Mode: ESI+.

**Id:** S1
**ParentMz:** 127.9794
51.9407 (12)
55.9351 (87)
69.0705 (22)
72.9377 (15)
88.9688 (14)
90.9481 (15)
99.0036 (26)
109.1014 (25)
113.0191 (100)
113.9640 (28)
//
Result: Reads as iron adduct ion (FeC3H6NO+). Eluted at 28.5 min.

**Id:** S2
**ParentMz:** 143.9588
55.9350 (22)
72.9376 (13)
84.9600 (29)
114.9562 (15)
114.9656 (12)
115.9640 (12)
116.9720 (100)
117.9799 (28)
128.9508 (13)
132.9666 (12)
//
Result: Reads as inorganic or metal-containing ion. Eluted at 28.6 min.

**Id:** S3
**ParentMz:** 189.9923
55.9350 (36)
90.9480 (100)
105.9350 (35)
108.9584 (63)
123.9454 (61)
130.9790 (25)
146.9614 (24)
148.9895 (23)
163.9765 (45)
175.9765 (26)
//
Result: Reads as inorganic or metal-containing ion. Eluted at 28.5 min.

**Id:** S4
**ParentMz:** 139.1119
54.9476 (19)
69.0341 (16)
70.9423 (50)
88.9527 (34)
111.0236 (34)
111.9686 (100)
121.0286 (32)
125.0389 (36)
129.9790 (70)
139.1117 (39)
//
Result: Ion formula probably C9H15O+. Some main peaks are unassigned, so the spectrum may be mixed. Eluted at 28.6 min.

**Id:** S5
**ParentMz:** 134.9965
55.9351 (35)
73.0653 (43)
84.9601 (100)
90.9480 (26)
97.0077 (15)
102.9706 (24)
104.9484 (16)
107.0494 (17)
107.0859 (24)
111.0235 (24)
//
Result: Reads as metal adduct ion. This scan alone may not settle the call. Eluted at 28.6 min.

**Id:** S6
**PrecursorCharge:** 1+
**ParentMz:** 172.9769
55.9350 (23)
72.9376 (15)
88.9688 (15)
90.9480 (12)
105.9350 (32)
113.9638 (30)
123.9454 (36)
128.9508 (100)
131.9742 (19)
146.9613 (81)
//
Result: Reads as inorganic or metal-containing ion. Eluted at 28.6 min.

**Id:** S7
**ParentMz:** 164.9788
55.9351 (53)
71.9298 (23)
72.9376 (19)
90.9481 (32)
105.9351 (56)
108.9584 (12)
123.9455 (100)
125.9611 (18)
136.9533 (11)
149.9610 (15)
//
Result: Reads as inorganic or metal-containing ion. Eluted at 28.5 min.

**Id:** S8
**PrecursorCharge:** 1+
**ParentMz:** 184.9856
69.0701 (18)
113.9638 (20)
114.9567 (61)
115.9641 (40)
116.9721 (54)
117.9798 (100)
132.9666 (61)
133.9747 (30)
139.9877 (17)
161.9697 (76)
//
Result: Reads as inorganic or metal-containing ion. Eluted at 28.5 min.

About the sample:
Source: Pavona decussata
Mass spectrometer: ThermoTM Q-ExactiveTM mass spectrometer
Preparation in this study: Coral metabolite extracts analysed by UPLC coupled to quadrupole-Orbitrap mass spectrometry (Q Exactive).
This injection: material: coral
Project: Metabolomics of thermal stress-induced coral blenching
